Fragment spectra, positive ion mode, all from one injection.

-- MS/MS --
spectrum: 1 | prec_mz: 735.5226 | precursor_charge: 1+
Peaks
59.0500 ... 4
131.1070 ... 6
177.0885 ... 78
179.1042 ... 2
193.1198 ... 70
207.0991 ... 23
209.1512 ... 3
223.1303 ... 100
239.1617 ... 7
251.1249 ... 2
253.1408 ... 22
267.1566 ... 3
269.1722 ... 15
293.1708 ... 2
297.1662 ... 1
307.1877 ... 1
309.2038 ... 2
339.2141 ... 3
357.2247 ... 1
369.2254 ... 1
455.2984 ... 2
Fragments with one fitting formula: 131.1070 C7H15O2+. Ranked ion formulas (unconfirmed): C37H76NaO12+, score 0.09. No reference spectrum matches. Observed at 8.0 min.

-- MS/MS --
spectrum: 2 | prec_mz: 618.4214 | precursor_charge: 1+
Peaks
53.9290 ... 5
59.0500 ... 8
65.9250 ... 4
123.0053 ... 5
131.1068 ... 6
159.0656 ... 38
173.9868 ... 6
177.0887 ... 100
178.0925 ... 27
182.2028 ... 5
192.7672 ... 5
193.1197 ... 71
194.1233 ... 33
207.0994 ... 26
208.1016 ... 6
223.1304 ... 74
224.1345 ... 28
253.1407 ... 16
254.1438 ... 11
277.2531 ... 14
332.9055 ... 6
Best ion formula, uncertain: C32H60NO10+. This ion alone may not settle the call. Some main peaks are unassigned, so the spectrum may be mixed. Observed at 8.0 min.

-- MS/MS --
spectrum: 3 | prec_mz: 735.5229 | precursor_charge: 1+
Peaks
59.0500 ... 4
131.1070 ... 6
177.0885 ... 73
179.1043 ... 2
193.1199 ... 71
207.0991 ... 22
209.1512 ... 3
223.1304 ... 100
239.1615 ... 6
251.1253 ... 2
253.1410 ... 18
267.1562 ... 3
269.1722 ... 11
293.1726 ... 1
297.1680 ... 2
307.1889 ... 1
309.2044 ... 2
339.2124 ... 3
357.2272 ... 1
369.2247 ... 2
Fragments with one fitting formula: 131.1070 C7H15O2+. Ranked ion formulas (unconfirmed): C37H76NaO12+, score 0.21. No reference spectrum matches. Observed at 8.0 min.

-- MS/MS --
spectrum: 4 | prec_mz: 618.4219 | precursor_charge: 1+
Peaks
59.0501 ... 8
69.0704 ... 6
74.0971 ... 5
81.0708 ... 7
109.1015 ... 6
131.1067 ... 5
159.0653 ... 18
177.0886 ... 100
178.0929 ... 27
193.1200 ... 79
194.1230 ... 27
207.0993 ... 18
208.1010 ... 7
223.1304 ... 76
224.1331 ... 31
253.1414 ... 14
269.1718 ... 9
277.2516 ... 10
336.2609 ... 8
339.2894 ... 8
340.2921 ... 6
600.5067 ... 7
Best ion formula, uncertain: C32H60NO10+. This ion alone may not settle the call. Some main peaks are unassigned, so the spectrum may be mixed. Observed at 8.0 min.

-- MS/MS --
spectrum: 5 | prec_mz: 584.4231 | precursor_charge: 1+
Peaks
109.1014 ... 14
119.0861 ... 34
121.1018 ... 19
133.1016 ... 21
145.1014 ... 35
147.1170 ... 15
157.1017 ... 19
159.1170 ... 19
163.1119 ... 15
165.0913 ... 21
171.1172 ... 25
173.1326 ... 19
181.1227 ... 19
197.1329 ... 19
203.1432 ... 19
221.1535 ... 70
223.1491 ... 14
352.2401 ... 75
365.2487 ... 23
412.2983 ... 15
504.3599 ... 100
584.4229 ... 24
Fragments with one fitting formula: 173.1326 C13H17+, 171.1172 C13H15+, 163.1119 C11H15O+, 159.1170 C12H15+, 157.1017 C12H13+, 147.1170 C11H15+, 145.1014 C11H13+, 133.1016 C10H13+, 121.1018 C9H13+, 119.0861 C9H11+, 109.1014 C8H13+. Ranked ion formulas (unconfirmed): C36H59NO3P+, score 0.09. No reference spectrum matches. Observed at 8.0 min.

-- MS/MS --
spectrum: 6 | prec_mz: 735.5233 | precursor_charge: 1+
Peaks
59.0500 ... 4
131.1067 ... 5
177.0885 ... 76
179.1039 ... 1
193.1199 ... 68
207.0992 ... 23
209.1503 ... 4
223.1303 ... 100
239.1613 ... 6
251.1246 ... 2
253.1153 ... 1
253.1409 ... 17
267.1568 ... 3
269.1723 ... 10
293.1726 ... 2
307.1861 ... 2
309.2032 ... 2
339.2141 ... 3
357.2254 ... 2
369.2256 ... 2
Ranked ion formulas (unconfirmed): C37H76NaO12+, score 0.16. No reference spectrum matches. Observed at 8.1 min.

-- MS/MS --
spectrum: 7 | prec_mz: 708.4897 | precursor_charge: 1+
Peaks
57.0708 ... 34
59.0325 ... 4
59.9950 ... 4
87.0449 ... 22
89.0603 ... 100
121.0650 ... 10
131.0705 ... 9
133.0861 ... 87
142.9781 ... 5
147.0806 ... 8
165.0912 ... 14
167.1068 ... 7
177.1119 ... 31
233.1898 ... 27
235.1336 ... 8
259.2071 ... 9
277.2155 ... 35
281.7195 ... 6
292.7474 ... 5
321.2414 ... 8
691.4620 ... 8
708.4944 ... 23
[M+NH4]+ of C36H66O12, probably Octoxynol-11, CC(C)(C)CC(C)(C)c1ccc(OCCOCCOCCOCCOCCOCCOCCOCCOCCOCCOCCO)cc1. Class: Benzene and substituted derivatives. (p = 0.74). Observed at 8.2 min.
Structure candidates for C36H66O12 [M+NH4]+, most likely first: Octoxynol-11, CC(C)(C)CC(C)(C)c1ccc(OCCOCCOCCOCCOCCOCCOCCOCCOCCOCCOCCO)cc1 (74%) | CCCCCCCCc1ccc(OCCOCCOCCOCCOCCOCCOCCOCCOCCOCCOCCO)cc1 (3%) | none of these (23%)
Peak assignments: 708.4944 precursor | 691.4620 C36H67O12+ | 321.2414 C20H33O3+ (*CCOCCOCCOc1ccc(C(C)(C)CC(C)(C)C)cc1) | 277.2155 C18H29O2+ (*CCOCCOc1ccc(C(C)(C)CC(C)(C)C)cc1) | 259.2071 C18H27O+ | 235.1336 C14H19O3+ | 233.1898 C16H25O+ (*CCOc1ccc(C(C)(C)CC(C)(C)C)cc1) | 177.1119 C8H17O4+ (*CCOCCOCCOCCO) | 167.1068 C10H15O2+ | 165.0912 C10H13O2+ | 147.0806 C10H11O+ | 133.0861 C6H13O3+ (*CCOCCOCCO) | 131.0705 C6H11O3+ | 121.0650 C8H9O+ | 89.0603 C4H9O2+ (*CCOCCO) | 87.0449 C4H7O2+ | 57.0708 C4H9+ (*C(C)(C)C)

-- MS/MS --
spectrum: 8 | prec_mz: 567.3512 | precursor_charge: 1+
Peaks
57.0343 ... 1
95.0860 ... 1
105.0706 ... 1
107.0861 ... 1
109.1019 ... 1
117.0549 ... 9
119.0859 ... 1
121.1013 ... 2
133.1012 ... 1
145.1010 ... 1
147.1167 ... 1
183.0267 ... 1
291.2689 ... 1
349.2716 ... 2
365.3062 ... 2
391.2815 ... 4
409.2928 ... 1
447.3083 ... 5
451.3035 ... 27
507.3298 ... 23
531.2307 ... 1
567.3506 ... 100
Tentatively CCCCCCCCCCCC(CCCCCC(CC(=O)OC(CO)COC(C)=O)OC(C)=O)OC(C)=O or a related isomer (C29H52O9, [M+Na]+). Class: Carboxylic acids and derivatives. (p = 0.52). Observed at 8.2 min.
Structure candidates for C29H52O9 [M+Na]+, most likely first: CCCCCCCCCCCCC(CCCCC(CC(=O)OC(CO)COC(C)=O)OC(C)=O)OC(C)=O (17%) | CCCCCCCCCCCCCCC(CCC(CC(=O)OC(CO)COC(C)=O)OC(C)=O)OC(C)=O (15%) | CCCCCCCCCCCC(CCCCCC(CC(=O)OC(CO)COC(C)=O)OC(C)=O)OC(C)=O (12%) | CCCCCCCCCCCCCC(CCCC(CC(=O)OC(CO)COC(C)=O)OC(C)=O)OC(C)=O (12%) | CCCCCCCCCCCCCCC(CCC(CC(=O)OCC(O)COC(C)=O)OC(C)=O)OC(C)=O (3%) | none of these (41%)
Peak assignments: 567.3506 precursor | 507.3298 C27H48NaO7+ | 447.3083 C25H44NaO5+ | 391.2815 C22H40NaO4+ | 365.3062 C23H41O3+ | 349.2716 C20H38NaO3+ | 291.2689 C20H35O+ | 183.0267 C6H8NaO5+ | 147.1167 C11H15+ | 133.1012 C10H13+ | 121.1013 C9H13+ | 117.0549 C5H9O3+

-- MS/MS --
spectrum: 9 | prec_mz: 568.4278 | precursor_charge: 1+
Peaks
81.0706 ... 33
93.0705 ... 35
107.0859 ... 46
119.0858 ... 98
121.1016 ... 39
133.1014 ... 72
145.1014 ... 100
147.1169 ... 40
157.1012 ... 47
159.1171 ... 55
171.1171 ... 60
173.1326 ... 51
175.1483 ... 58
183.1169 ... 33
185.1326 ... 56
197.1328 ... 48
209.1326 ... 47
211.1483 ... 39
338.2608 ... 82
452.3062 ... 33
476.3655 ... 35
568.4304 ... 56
Fragments with one fitting formula: 173.1326 C13H17+, 171.1171 C13H15+, 159.1171 C12H15+, 157.1012 C12H13+, 147.1169 C11H15+, 145.1014 C11H13+, 133.1014 C10H13+, 121.1016 C9H13+, 119.0858 C9H11+, 107.0859 C8H11+, 93.0705 C7H9+, 81.0706 C6H9+. Ranked ion formulas (unconfirmed): C36H59NO2P+, score 0.13. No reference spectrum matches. Observed at 8.2 min.

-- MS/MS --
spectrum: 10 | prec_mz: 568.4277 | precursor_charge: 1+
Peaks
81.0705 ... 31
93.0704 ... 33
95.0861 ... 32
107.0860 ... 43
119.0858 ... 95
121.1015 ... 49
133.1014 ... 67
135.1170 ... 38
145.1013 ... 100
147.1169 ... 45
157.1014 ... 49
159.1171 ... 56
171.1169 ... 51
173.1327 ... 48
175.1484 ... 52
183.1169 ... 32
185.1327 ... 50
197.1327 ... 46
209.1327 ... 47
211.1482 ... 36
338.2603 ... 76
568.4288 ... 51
Fragments with one fitting formula: 173.1327 C13H17+, 171.1169 C13H15+, 159.1171 C12H15+, 157.1014 C12H13+, 147.1169 C11H15+, 145.1013 C11H13+, 135.1170 C10H15+, 133.1014 C10H13+, 121.1015 C9H13+, 119.0858 C9H11+, 107.0860 C8H11+, 95.0861 C7H11+, 93.0704 C7H9+, 81.0705 C6H9+. Ranked ion formulas (unconfirmed): C36H59NO2P+, score 0.14. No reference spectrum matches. Observed at 8.2 min.

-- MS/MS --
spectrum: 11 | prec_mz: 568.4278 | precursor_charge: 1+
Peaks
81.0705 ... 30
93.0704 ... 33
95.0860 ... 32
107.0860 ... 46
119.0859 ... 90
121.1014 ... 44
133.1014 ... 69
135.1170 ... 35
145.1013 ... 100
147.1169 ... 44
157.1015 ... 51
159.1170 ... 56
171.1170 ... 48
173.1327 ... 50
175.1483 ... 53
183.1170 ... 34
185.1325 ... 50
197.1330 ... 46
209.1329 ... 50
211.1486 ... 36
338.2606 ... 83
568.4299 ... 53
Fragments with one fitting formula: 173.1327 C13H17+, 171.1170 C13H15+, 159.1170 C12H15+, 157.1015 C12H13+, 147.1169 C11H15+, 145.1013 C11H13+, 135.1170 C10H15+, 133.1014 C10H13+, 121.1014 C9H13+, 119.0859 C9H11+, 107.0860 C8H11+, 95.0860 C7H11+, 93.0704 C7H9+, 81.0705 C6H9+. Ranked ion formulas (unconfirmed): C36H59NO2P+, score 0.14. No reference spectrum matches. Observed at 8.2 min.

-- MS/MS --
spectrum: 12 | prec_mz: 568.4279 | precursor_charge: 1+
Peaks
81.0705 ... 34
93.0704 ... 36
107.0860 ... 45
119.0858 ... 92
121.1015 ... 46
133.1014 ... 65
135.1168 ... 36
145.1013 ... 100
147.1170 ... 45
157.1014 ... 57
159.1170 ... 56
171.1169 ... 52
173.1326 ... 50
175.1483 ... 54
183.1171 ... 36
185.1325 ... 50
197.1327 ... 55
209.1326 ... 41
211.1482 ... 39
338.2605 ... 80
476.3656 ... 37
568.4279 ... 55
Fragments with one fitting formula: 173.1326 C13H17+, 171.1169 C13H15+, 159.1170 C12H15+, 157.1014 C12H13+, 147.1170 C11H15+, 145.1013 C11H13+, 135.1168 C10H15+, 133.1014 C10H13+, 121.1015 C9H13+, 119.0858 C9H11+, 107.0860 C8H11+, 93.0704 C7H9+, 81.0705 C6H9+. Ranked ion formulas (unconfirmed): C36H59NO2P+, score 0.13. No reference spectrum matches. Observed at 8.3 min.

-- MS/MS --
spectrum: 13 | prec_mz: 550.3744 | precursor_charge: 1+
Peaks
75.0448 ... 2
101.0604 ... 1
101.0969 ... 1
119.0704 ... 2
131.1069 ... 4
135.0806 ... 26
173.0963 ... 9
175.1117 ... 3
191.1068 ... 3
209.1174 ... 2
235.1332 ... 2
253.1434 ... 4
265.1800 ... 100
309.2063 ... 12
Tentatively CCCCOCCOCC(O)COc1ccc(C(C)(C)c2ccc(OCC(O)COCCCC)cc2)cc1 (C31H48O7, [M+NH4]+). Class: Benzene and substituted derivatives. (p = 0.65). Observed at 8.4 min.
Structure candidates for C31H48O7 [M+NH4]+, most likely first: CCCCOCCOCC(O)COc1ccc(C(C)(C)c2ccc(OCC(O)COCCCC)cc2)cc1 (65%) | CC(C)COCCOCC(O)COc1ccc(C(C)(C)c2ccc(OCC(O)COCC(C)C)cc2)cc1 (in silico) (3%) | none of these (32%)
Peak assignments: 309.2063 C18H29O4+ | 265.1800 C16H25O3+ | 253.1434 C14H21O4+ | 173.0963 C12H13O+ | 135.0806 C9H11O+ | 131.1069 C7H15O2+

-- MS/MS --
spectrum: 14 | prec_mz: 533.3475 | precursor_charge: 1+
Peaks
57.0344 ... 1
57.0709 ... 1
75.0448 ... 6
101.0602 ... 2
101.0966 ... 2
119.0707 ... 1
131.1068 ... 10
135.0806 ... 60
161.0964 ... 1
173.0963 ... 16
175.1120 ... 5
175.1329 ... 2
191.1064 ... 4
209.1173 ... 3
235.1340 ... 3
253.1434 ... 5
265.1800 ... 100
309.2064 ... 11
[M+H]+ of C31H48O7, probably CCCCOCCOCC(O)COc1ccc(C(C)(C)c2ccc(OCC(O)COCCCC)cc2)cc1. Class: Benzene and substituted derivatives. (p = 0.74). Observed at 8.4 min.
Structure candidates for C31H48O7 [M+H]+, most likely first: CCCCOCCOCC(O)COc1ccc(C(C)(C)c2ccc(OCC(O)COCCCC)cc2)cc1 (74%) | none of these (26%)
Peak assignments: 309.2064 C18H29O4+ (*C(C)(C)c1ccc(OCC(O)COCCOCCCC)cc1) | 265.1800 C16H25O3+ (*C(C)(C)c1ccc(OCC(O)COCCCC)cc1) | 253.1434 C14H21O4+ | 175.1120 C12H15O+ | 173.0963 C12H13O+ | 135.0806 C9H11O+ | 131.1068 C7H15O2+ | 75.0448 C3H7O2+

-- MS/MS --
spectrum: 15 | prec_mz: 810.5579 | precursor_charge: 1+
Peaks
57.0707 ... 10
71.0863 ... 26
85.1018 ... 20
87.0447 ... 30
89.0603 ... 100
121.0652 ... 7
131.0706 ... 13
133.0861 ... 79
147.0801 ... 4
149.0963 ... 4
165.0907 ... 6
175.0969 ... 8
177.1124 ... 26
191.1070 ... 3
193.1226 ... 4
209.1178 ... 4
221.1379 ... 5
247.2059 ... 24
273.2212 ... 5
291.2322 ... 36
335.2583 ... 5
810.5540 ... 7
Tentatively CCCCCCCCCc1ccc(OCCOCCOCCOCCOCCOCCOCCOCCOCCOCCOCCOCCOCCO)cc1 or a related isomer (C41H76O14, [M+NH4]+). (p = 0.52). Observed at 8.4 min.
Structure candidates for C41H76O14 [M+NH4]+, most likely first: CCCCCCCCCc1ccc(OCCOCCOCCOCCOCCOCCOCCOCCOCCOCCOCCOCCOCCO)cc1 (23%) | CCCCCCC(C)(C)c1ccc(OCCOCCOCCOCCOCCOCCOCCOCCOCCOCCOCCOCCOCCO)cc1 (5%) | CCC(C)CCC(CC)c1ccc(OCCOCCOCCOCCOCCOCCOCCOCCOCCOCCOCCOCCOCCO)cc1 (5%) | CCCCCC(C)(CC)c1ccc(OCCOCCOCCOCCOCCOCCOCCOCCOCCOCCOCCOCCOCCO)cc1 (3%) | none of these (64%)
Peak assignments: 810.5540 precursor | 335.2583 C21H35O3+ | 291.2322 C19H31O2+ | 273.2212 C19H29O+ | 247.2059 C17H27O+ | 221.1379 C10H21O5+ | 177.1124 C8H17O4+ | 175.0969 C8H15O4+ | 165.0907 C10H13O2+ | 147.0801 C10H11O+ | 133.0861 C6H13O3+ | 131.0706 C6H11O3+ | 121.0652 C8H9O+ | 89.0603 C4H9O2+ | 87.0447 C4H7O2+ | 85.1018 C6H13+ | 71.0863 C5H11+ | 57.0707 C4H9+

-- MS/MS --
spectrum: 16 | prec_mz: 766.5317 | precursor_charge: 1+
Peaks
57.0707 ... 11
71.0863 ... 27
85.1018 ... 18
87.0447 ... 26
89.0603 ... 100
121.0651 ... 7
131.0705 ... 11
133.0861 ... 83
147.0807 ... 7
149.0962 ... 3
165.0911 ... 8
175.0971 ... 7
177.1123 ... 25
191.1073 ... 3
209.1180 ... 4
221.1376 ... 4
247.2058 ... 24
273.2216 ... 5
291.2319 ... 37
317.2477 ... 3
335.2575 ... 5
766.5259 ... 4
Tentatively CCCCCCCCCc1ccc(OCCOCCOCCOCCOCCOCCOCCOCCOCCOCCOCCOCCO)cc1 or a related isomer (C39H72O13, [M+NH4]+). (p = 0.52). Observed at 8.4 min.
Structure candidates for C39H72O13 [M+NH4]+, most likely first: CCCCCCCCCc1ccc(OCCOCCOCCOCCOCCOCCOCCOCCOCCOCCOCCOCCO)cc1 (33%) | CCCCCCC(C)(C)c1ccc(OCCOCCOCCOCCOCCOCCOCCOCCOCCOCCOCCOCCO)cc1 (4%) | none of these (63%)
Peak assignments: 766.5259 precursor | 335.2575 C21H35O3+ | 291.2319 C19H31O2+ | 273.2216 C19H29O+ | 247.2058 C17H27O+ | 221.1376 C10H21O5+ | 177.1123 C8H17O4+ | 175.0971 C8H15O4+ | 165.0911 C10H13O2+ | 147.0807 C10H11O+ | 133.0861 C6H13O3+ | 131.0705 C6H11O3+ | 121.0651 C8H9O+ | 89.0603 C4H9O2+ | 87.0447 C4H7O2+ | 85.1018 C6H13+ | 71.0863 C5H11+ | 57.0707 C4H9+

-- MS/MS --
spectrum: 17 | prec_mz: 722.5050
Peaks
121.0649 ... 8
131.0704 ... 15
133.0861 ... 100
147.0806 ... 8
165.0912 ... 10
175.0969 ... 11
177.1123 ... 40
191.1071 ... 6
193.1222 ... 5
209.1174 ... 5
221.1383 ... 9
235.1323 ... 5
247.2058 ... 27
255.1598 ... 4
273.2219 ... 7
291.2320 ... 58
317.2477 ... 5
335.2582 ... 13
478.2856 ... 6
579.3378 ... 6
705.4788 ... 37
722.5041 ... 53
Tentatively CCCCCCCCCc1ccc(OCCOCCOCCOCCOCCOCCOCCOCCOCCOCCOCCO)cc1 or a related isomer (C37H68O12, [M+NH4]+). Class: Phenol ethers. (p = 0.52). Observed at 8.5 min.
Structure candidates for C37H68O12 [M+NH4]+, most likely first: CCCCCCCCCc1ccc(OCCOCCOCCOCCOCCOCCOCCOCCOCCOCCOCCO)cc1 (39%) | CCCCCCC(C)(C)c1ccc(OCCOCCOCCOCCOCCOCCOCCOCCOCCOCCOCCO)cc1 (5%) | CCC(C)CCC(CC)c1ccc(OCCOCCOCCOCCOCCOCCOCCOCCOCCOCCOCCO)cc1 (5%) | CCCCCC(C)(CC)c1ccc(OCCOCCOCCOCCOCCOCCOCCOCCOCCOCCOCCO)cc1 (4%) | none of these (47%)
Peak assignments: 722.5041 precursor | 705.4788 C37H69O12+ | 579.3378 C28H51O12+ | 335.2582 C21H35O3+ | 317.2477 C21H33O2+ | 291.2320 C19H31O2+ | 273.2219 C19H29O+ | 255.1598 C14H23O4+ | 247.2058 C17H27O+ | 235.1323 C14H19O3+ | 221.1383 C10H21O5+ | 209.1174 C12H17O3+ | 193.1222 C12H17O2+ | 191.1071 C12H15O2+ | 177.1123 C8H17O4+ | 175.0969 C8H15O4+ | 165.0912 C10H13O2+ | 147.0806 C10H11O+ | 133.0861 C6H13O3+ | 131.0704 C6H11O3+ | 121.0649 C8H9O+

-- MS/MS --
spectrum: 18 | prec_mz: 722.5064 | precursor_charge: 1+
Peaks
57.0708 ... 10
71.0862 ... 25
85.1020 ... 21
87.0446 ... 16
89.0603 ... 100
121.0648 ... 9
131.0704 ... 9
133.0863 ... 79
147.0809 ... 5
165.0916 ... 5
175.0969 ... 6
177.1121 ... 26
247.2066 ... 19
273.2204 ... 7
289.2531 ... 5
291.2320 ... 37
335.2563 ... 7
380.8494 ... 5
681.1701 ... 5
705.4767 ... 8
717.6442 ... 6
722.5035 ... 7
Tentatively CCCCCCCCCc1ccc(OCCOCCOCCOCCOCCOCCOCCOCCOCCOCCOCCO)cc1 or a related isomer (C37H68O12, [M+NH4]+). Class: Phenol ethers. (p = 0.52). Observed at 8.5 min.
Structure candidates for C37H68O12 [M+NH4]+, most likely first: CCCCCCCCCc1ccc(OCCOCCOCCOCCOCCOCCOCCOCCOCCOCCOCCO)cc1 (37%) | CCCCCCC(C)(C)c1ccc(OCCOCCOCCOCCOCCOCCOCCOCCOCCOCCOCCO)cc1 (11%) | CCC(C)CCC(CC)c1ccc(OCCOCCOCCOCCOCCOCCOCCOCCOCCOCCOCCO)cc1 (6%) | none of these (46%)
Peak assignments: 722.5035 precursor | 705.4767 C37H69O12+ | 291.2320 C19H31O2+ | 289.2531 C20H33O+ | 273.2204 C19H29O+ | 247.2066 C17H27O+ | 177.1121 C8H17O4+ | 175.0969 C8H15O4+ | 165.0916 C10H13O2+ | 147.0809 C10H11O+ | 133.0863 C6H13O3+ | 131.0704 C6H11O3+ | 121.0648 C8H9O+ | 89.0603 C4H9O2+ | 87.0446 C4H7O2+ | 85.1020 C6H13+ | 71.0862 C5H11+ | 57.0708 C4H9+

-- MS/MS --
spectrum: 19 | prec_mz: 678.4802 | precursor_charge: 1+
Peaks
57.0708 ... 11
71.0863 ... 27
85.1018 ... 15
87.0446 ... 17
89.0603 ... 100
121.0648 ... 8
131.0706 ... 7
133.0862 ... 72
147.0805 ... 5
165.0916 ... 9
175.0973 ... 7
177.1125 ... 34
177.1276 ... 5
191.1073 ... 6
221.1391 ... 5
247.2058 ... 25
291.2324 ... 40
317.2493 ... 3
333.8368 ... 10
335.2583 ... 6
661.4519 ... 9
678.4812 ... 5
Tentatively CC(C)CCCCCCc1ccc(OCCOCCOCCOCCOCCOCCOCCOCCOCCOCCO)cc1 or a related isomer (C35H64O11, [M+NH4]+). Class: Phenol ethers. (p = 0.52). Observed at 8.5 min.
Structure candidates for C35H64O11 [M+NH4]+, most likely first: CCCCCCCCCc1ccc(OCCOCCOCCOCCOCCOCCOCCOCCOCCOCCO)cc1 (29%) | CCCCCCC(C)(C)c1ccc(OCCOCCOCCOCCOCCOCCOCCOCCOCCOCCO)cc1 (14%) | CC(C)C(C)CC(C)(C)c1ccc(OCCOCCOCCOCCOCCOCCOCCOCCOCCOCCO)cc1 (6%) | CC(C)CCCCCCc1ccc(OCCOCCOCCOCCOCCOCCOCCOCCOCCOCCO)cc1 (3%) | none of these (48%)
Peak assignments: 678.4812 precursor | 661.4519 C35H65O11+ | 335.2583 C21H35O3+ | 291.2324 C19H31O2+ | 247.2058 C17H27O+ | 221.1391 C10H21O5+ | 191.1073 C12H15O2+ | 177.1276 C12H17O+ | 177.1125 C8H17O4+ | 175.0973 C8H15O4+ | 165.0916 C10H13O2+ | 147.0805 C10H11O+ | 133.0862 C6H13O3+ | 131.0706 C6H11O3+ | 121.0648 C8H9O+ | 89.0603 C4H9O2+ | 87.0446 C4H7O2+ | 85.1018 C6H13+ | 71.0863 C5H11+ | 57.0708 C4H9+

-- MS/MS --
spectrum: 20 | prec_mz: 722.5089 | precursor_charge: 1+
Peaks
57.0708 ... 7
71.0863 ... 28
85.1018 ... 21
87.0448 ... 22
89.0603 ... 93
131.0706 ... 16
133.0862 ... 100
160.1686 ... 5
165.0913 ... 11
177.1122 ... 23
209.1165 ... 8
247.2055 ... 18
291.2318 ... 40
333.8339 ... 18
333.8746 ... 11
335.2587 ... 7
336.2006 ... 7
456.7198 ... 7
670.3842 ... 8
Tentatively CCCCCCCCCc1ccc(OCCOCCOCCOCCOCCOCCOCCOCCOCCOCCOCCO)cc1 or a related isomer (C37H68O12, [M+NH4]+). Class: Phenol ethers. (p = 0.52). Observed at 8.5 min.
Structure candidates for C37H68O12 [M+NH4]+, most likely first: CCCCCCCCCc1ccc(OCCOCCOCCOCCOCCOCCOCCOCCOCCOCCOCCO)cc1 (37%) | CCCCCCC(C)(C)c1ccc(OCCOCCOCCOCCOCCOCCOCCOCCOCCOCCOCCO)cc1 (11%) | CCC(C)CCC(CC)c1ccc(OCCOCCOCCOCCOCCOCCOCCOCCOCCOCCOCCO)cc1 (6%) | none of these (46%)
Peak assignments: 336.2006 C15H30NO7+ | 335.2587 C21H35O3+ | 291.2318 C19H31O2+ | 247.2055 C17H27O+ | 209.1165 C12H17O3+ | 177.1122 C8H17O4+ | 165.0913 C10H13O2+ | 133.0862 C6H13O3+ | 131.0706 C6H11O3+ | 89.0603 C4H9O2+ | 87.0448 C4H7O2+ | 85.1018 C6H13+ | 71.0863 C5H11+ | 57.0708 C4H9+

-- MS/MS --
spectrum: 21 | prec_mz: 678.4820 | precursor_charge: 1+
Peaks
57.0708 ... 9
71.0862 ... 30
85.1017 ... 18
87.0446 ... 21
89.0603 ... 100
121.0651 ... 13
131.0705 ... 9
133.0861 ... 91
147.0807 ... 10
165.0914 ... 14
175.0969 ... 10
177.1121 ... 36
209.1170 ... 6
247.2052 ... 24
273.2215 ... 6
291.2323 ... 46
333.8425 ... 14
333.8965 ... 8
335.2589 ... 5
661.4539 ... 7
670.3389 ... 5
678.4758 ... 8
Tentatively CC(C)CCCCCCc1ccc(OCCOCCOCCOCCOCCOCCOCCOCCOCCOCCO)cc1 or a related isomer (C35H64O11, [M+NH4]+). Class: Phenol ethers. (p = 0.52). Observed at 8.5 min.
Structure candidates for C35H64O11 [M+NH4]+, most likely first: CCCCCCCCCc1ccc(OCCOCCOCCOCCOCCOCCOCCOCCOCCOCCO)cc1 (29%) | CCCCCCC(C)(C)c1ccc(OCCOCCOCCOCCOCCOCCOCCOCCOCCOCCO)cc1 (14%) | CC(C)C(C)CC(C)(C)c1ccc(OCCOCCOCCOCCOCCOCCOCCOCCOCCOCCO)cc1 (6%) | CC(C)CCCCCCc1ccc(OCCOCCOCCOCCOCCOCCOCCOCCOCCOCCO)cc1 (3%) | none of these (48%)
Peak assignments: 678.4758 precursor | 661.4539 C35H65O11+ | 335.2589 C21H35O3+ | 291.2323 C19H31O2+ | 273.2215 C19H29O+ | 247.2052 C17H27O+ | 209.1170 C12H17O3+ | 177.1121 C8H17O4+ | 175.0969 C8H15O4+ | 165.0914 C10H13O2+ | 147.0807 C10H11O+ | 133.0861 C6H13O3+ | 131.0705 C6H11O3+ | 121.0651 C8H9O+ | 89.0603 C4H9O2+ | 87.0446 C4H7O2+ | 85.1017 C6H13+ | 71.0862 C5H11+ | 57.0708 C4H9+

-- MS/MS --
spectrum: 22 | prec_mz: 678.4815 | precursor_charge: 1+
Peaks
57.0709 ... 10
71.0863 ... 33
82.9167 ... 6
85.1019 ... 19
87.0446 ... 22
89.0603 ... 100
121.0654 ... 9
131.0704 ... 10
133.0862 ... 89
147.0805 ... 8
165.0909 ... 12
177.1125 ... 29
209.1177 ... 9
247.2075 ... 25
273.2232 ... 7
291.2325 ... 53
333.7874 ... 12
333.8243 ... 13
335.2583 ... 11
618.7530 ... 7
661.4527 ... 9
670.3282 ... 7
Tentatively CC(C)CCCCCCc1ccc(OCCOCCOCCOCCOCCOCCOCCOCCOCCOCCO)cc1 or a related isomer (C35H64O11, [M+NH4]+). Class: Phenol ethers. (p = 0.52). Observed at 8.5 min.
Structure candidates for C35H64O11 [M+NH4]+, most likely first: CCCCCCCCCc1ccc(OCCOCCOCCOCCOCCOCCOCCOCCOCCOCCO)cc1 (29%) | CCCCCCC(C)(C)c1ccc(OCCOCCOCCOCCOCCOCCOCCOCCOCCOCCO)cc1 (14%) | CC(C)C(C)CC(C)(C)c1ccc(OCCOCCOCCOCCOCCOCCOCCOCCOCCOCCO)cc1 (6%) | CC(C)CCCCCCc1ccc(OCCOCCOCCOCCOCCOCCOCCOCCOCCOCCO)cc1 (3%) | none of these (48%)
Peak assignments: 661.4527 C35H65O11+ | 335.2583 C21H35O3+ | 291.2325 C19H31O2+ | 209.1177 C12H17O3+ | 177.1125 C8H17O4+ | 165.0909 C10H13O2+ | 147.0805 C10H11O+ | 133.0862 C6H13O3+ | 131.0704 C6H11O3+ | 121.0654 C8H9O+ | 89.0603 C4H9O2+ | 87.0446 C4H7O2+ | 85.1019 C6H13+ | 71.0863 C5H11+ | 57.0709 C4H9+

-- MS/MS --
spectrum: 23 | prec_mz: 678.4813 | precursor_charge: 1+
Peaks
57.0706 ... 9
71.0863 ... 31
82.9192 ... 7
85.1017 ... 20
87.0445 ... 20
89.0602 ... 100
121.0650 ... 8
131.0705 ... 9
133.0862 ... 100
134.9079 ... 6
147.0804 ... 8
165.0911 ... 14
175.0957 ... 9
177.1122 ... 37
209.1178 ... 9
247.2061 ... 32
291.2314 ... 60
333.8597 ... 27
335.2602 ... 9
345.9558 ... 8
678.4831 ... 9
Tentatively CC(C)CCCCCCc1ccc(OCCOCCOCCOCCOCCOCCOCCOCCOCCOCCO)cc1 or a related isomer (C35H64O11, [M+NH4]+). Class: Phenol ethers. (p = 0.52). Observed at 8.5 min.
Structure candidates for C35H64O11 [M+NH4]+, most likely first: CCCCCCCCCc1ccc(OCCOCCOCCOCCOCCOCCOCCOCCOCCOCCO)cc1 (29%) | CCCCCCC(C)(C)c1ccc(OCCOCCOCCOCCOCCOCCOCCOCCOCCOCCO)cc1 (14%) | CC(C)C(C)CC(C)(C)c1ccc(OCCOCCOCCOCCOCCOCCOCCOCCOCCOCCO)cc1 (6%) | CC(C)CCCCCCc1ccc(OCCOCCOCCOCCOCCOCCOCCOCCOCCOCCO)cc1 (3%) | none of these (48%)
Peak assignments: 678.4831 precursor | 291.2314 C19H31O2+ | 247.2061 C17H27O+ | 209.1178 C12H17O3+ | 177.1122 C8H17O4+ | 175.0957 C8H15O4+ | 165.0911 C10H13O2+ | 147.0804 C10H11O+ | 133.0862 C6H13O3+ | 131.0705 C6H11O3+ | 121.0650 C8H9O+ | 89.0602 C4H9O2+ | 87.0445 C4H7O2+ | 85.1017 C6H13+ | 71.0863 C5H11+ | 57.0706 C4H9+

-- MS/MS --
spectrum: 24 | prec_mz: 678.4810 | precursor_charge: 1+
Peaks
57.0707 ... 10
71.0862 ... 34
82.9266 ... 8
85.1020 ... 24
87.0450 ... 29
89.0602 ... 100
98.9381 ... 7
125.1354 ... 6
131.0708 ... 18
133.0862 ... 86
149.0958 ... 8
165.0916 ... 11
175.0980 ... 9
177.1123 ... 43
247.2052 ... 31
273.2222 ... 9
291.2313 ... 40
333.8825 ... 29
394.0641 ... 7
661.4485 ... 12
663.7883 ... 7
Tentatively CC(C)CCCCCCc1ccc(OCCOCCOCCOCCOCCOCCOCCOCCOCCOCCO)cc1 or a related isomer (C35H64O11, [M+NH4]+). Class: Phenol ethers. (p = 0.52). Observed at 8.5 min.
Structure candidates for C35H64O11 [M+NH4]+, most likely first: CCCCCCCCCc1ccc(OCCOCCOCCOCCOCCOCCOCCOCCOCCOCCO)cc1 (29%) | CCCCCCC(C)(C)c1ccc(OCCOCCOCCOCCOCCOCCOCCOCCOCCOCCO)cc1 (14%) | CC(C)C(C)CC(C)(C)c1ccc(OCCOCCOCCOCCOCCOCCOCCOCCOCCOCCO)cc1 (6%) | CC(C)CCCCCCc1ccc(OCCOCCOCCOCCOCCOCCOCCOCCOCCOCCO)cc1 (3%) | none of these (48%)
Peak assignments: 291.2313 C19H31O2+ | 273.2222 C19H29O+ | 247.2052 C17H27O+ | 177.1123 C8H17O4+ | 165.0916 C10H13O2+ | 149.0958 C10H13O+ | 133.0862 C6H13O3+ | 131.0708 C6H11O3+ | 89.0602 C4H9O2+ | 87.0450 C4H7O2+ | 85.1020 C6H13+ | 71.0862 C5H11+ | 57.0707 C4H9+

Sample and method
Sample origin: Hibiscus sabdariffa
MS platform: Orbitrap Fusion
This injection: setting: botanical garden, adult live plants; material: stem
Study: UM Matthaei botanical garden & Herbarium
